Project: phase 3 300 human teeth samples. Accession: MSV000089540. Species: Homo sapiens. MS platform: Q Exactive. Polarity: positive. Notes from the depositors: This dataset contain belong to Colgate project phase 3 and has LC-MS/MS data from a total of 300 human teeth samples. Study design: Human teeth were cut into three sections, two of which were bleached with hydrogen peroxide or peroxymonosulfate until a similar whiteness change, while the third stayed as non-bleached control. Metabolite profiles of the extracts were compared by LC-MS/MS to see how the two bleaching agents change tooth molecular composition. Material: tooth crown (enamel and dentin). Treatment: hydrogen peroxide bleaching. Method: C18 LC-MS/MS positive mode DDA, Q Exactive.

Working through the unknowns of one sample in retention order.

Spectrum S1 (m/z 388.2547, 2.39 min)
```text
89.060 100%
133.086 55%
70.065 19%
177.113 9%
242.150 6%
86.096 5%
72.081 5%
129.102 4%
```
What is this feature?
Fragments: 133.086 C6H13O3+, 89.060 C4H9O2+. Likely Octaethylene glycol, OCCOCCOCCOCCOCCOCCOCCOCCO (C16H34O9, [M+NH4]+). Class: Organooxygen compounds.
Chance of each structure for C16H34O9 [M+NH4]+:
- 88% Octaethylene glycol, OCCOCCOCCOCCOCCOCCOCCOCCO
- 12% not listed

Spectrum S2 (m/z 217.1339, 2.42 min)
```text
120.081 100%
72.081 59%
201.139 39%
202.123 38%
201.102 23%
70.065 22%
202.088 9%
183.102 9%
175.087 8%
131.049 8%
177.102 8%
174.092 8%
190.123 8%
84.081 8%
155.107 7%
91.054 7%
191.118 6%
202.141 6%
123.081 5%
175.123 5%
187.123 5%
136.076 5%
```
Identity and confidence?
Fragment formulas: 201.102 C12H13N2O+, 120.081 C8H10N+, 72.081 C4H10N+, 70.065 C4H8N+. Best ion formula, uncertain: C13H17N2O+.

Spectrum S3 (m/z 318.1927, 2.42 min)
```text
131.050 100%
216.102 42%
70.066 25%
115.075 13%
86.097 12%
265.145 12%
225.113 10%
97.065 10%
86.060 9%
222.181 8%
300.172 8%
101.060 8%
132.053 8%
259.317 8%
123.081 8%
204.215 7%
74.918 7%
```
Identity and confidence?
Best ion formula, uncertain: C15H28NO6+. A better scan would help confirm this.

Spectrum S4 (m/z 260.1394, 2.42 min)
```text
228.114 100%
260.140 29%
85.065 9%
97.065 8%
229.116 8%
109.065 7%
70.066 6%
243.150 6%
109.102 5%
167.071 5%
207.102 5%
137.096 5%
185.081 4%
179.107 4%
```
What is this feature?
Likely formula C14H17N3O2 ([M+H]+, ion C14H18N3O2+).

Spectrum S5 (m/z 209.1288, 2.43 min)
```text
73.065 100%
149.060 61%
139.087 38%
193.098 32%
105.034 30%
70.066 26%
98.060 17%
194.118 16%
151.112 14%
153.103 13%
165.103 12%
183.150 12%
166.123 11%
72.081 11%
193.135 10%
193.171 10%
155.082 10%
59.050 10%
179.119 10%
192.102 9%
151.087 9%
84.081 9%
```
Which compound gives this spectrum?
Best ion formula, uncertain: C11H17N2O2+. A better scan would help confirm this.

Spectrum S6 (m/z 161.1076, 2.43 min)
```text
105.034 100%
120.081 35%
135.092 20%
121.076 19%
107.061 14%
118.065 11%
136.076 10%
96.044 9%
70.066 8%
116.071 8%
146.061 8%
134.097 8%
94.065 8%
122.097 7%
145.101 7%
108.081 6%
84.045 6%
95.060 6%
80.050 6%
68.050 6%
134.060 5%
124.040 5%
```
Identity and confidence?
Best ion formula, uncertain: C10H13N2+. A better scan would help confirm this. Some main peaks are unassigned, so the spectrum may be mixed.

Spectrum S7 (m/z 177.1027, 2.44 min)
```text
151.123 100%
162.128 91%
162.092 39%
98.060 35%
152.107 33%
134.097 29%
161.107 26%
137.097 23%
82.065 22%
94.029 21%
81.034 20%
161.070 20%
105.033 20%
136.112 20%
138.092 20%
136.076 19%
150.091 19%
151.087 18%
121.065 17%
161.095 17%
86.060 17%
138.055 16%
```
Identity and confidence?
Best ion formula, uncertain: C10H13N2O+. This ion alone may not settle the call.

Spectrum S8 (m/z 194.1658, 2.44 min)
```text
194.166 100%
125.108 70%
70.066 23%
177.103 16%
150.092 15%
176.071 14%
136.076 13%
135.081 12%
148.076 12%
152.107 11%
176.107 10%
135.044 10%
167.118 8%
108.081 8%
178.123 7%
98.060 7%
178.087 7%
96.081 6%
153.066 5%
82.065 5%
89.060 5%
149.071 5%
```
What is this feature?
Best ion formula, uncertain: C11H20N3+. This ion alone may not settle the call.

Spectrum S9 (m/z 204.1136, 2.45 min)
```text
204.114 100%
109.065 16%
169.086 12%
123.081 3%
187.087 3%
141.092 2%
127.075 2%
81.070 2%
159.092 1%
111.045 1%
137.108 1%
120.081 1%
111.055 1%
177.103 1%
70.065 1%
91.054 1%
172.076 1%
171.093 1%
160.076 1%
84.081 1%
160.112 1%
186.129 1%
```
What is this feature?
Best ion formula, uncertain: C11H14N3O+. A better scan would help confirm this.

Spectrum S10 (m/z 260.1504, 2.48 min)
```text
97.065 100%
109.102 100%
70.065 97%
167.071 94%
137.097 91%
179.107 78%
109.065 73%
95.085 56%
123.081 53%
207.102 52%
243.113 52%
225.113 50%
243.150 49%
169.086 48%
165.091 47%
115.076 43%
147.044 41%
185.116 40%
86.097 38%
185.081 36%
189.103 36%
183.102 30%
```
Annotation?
Peaks explained: 109.102 C8H13+, 97.065 C6H9O+. Best ion formula, uncertain: C12H22NO5+.

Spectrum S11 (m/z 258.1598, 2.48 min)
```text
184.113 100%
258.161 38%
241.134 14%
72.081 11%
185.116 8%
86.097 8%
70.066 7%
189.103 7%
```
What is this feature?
Peaks explained: 241.134 C15H17N2O+, 184.113 C13H14N+, 86.097 C5H12N+, 72.081 C4H10N+. Best ion formula, uncertain: C15H20N3O+.

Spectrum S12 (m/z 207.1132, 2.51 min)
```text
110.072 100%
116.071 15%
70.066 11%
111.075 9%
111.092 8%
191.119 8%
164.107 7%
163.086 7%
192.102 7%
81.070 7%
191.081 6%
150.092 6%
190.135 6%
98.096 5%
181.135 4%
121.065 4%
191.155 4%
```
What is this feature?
Fragments: 164.107 C10H14NO+, 163.086 C9H11N2O+, 116.071 C5H10NO2+, 111.092 C6H11N2+, 81.070 C6H9+, 70.066 C4H8N+. Best ion formula, uncertain: C11H15N2O2+.

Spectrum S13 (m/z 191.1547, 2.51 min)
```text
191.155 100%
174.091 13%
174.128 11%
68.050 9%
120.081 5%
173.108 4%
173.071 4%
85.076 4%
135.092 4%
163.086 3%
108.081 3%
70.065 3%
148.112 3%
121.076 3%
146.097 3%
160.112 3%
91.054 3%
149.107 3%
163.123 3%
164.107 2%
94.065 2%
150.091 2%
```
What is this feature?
Fragment formulas: 174.128 C12H16N+, 120.081 C8H10N+, 68.050 C4H6N+. Best ion formula, uncertain: C12H19N2+.

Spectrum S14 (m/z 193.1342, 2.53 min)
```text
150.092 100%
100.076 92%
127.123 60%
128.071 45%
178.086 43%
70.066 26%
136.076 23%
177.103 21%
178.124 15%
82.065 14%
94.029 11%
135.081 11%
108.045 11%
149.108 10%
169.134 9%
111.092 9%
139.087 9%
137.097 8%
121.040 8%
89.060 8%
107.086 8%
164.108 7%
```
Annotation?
Main product ions: 150.092 C9H12NO+, 100.076 C5H10NO+. Best ion formula, uncertain: C11H17N2O+.

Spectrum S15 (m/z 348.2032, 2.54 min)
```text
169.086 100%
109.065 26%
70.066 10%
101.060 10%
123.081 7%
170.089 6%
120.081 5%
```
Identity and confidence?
Peaks explained: 169.086 C9H13O3+, 109.065 C7H9O+, 101.060 C5H9O2+. Likely formula C16H26O7 ([M+NH4]+, ion C16H30NO7+).

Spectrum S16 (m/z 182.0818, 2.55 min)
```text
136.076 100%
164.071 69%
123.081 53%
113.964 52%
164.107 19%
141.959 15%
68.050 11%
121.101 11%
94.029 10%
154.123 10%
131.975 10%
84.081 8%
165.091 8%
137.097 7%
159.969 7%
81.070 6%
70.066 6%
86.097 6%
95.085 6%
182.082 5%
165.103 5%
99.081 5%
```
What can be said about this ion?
Fragment formulas: 164.071 C9H10NO2+, 136.076 C8H10NO+. Likely formula C9H11NO3 ([M+H]+, ion C9H12NO3+).

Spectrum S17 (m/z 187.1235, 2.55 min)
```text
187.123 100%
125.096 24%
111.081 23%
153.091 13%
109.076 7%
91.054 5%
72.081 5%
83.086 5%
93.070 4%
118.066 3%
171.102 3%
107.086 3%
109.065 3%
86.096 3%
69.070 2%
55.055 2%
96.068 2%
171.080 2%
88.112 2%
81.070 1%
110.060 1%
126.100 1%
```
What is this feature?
Best ion formula, uncertain: C12H15N2+. The call may need more than this one scan.

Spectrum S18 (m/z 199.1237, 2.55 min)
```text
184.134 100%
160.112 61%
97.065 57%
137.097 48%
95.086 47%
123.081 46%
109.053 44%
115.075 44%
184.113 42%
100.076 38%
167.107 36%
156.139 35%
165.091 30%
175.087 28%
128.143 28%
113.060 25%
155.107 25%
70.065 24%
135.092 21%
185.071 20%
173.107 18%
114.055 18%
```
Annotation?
Best ion formula, uncertain: C13H15N2+. This ion alone may not settle the call. Some main peaks are unassigned, so the spectrum may be mixed.

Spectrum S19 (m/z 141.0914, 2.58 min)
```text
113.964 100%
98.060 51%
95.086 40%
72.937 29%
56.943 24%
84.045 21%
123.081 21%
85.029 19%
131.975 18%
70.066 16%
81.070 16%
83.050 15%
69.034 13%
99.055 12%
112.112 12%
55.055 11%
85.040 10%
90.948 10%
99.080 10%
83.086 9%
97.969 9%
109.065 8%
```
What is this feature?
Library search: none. Formula: undetermined. Mass differences fit H2O to 123.081, CH2O2 to 95.086, C4H8 to 85.029, C2H4O2 to 81.070. Fragments with one fitting formula: 98.060 C5H8NO+, 95.086 C7H11+, 84.045 C4H6NO+. Possible markers: 84.045 (glutamate or glutamine fragment).

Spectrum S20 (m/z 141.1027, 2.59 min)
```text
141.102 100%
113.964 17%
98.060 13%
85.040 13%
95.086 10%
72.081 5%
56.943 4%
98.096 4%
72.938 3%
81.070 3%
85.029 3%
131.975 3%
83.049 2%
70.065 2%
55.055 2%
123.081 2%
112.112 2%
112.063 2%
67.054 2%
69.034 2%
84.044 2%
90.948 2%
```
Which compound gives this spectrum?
Fragment formulas: 98.060 C5H8NO+, 85.040 C3H5N2O+, 72.081 C4H10N+. Likely formula C7H12N2O ([M+H]+, ion C7H13N2O+).

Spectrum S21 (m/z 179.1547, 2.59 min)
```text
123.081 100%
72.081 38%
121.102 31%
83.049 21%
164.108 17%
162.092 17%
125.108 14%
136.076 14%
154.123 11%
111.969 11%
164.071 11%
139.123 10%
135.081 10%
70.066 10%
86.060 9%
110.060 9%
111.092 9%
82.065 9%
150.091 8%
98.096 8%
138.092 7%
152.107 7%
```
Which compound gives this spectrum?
Ion formula C11H19N2+; adduct and structure open. A better scan would help confirm this. Some main peaks are unassigned, so the spectrum may be mixed.

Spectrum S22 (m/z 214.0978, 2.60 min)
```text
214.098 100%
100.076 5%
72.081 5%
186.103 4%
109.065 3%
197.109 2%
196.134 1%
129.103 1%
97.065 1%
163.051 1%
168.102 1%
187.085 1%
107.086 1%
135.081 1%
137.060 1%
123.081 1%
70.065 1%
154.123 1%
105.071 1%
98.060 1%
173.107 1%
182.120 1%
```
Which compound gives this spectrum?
Best ion formula, uncertain: C12H12N3O+. This ion alone may not settle the call.
